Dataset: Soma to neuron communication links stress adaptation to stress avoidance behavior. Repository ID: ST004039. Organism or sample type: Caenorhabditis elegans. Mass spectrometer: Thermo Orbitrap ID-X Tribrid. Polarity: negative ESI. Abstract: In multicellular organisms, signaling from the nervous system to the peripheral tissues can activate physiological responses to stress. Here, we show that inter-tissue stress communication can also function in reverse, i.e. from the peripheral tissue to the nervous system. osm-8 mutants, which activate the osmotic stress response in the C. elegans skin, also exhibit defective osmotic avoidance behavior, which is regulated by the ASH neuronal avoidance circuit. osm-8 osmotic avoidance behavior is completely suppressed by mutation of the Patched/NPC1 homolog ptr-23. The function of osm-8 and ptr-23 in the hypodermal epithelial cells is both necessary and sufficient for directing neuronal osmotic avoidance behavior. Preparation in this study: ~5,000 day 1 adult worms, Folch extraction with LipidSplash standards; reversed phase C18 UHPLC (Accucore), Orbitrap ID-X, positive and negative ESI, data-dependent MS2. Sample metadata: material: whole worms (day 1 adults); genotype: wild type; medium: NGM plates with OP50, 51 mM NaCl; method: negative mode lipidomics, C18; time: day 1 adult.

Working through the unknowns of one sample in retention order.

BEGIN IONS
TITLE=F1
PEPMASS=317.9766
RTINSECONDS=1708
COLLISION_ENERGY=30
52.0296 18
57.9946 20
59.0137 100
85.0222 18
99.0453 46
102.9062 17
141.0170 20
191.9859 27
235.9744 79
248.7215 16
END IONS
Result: Likely salt cluster ion: C6H11NO8PNaK-. The spectrum may be mixed.

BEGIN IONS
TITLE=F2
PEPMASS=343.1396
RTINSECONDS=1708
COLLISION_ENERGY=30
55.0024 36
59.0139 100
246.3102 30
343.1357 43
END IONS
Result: Ion formula probably C16H23O8-. The spectrum may be mixed.

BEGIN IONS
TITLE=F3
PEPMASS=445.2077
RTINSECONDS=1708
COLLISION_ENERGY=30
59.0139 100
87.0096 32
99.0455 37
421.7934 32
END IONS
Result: Ion formula probably C21H33O10-. This ion alone may not settle the call. The spectrum may be mixed.
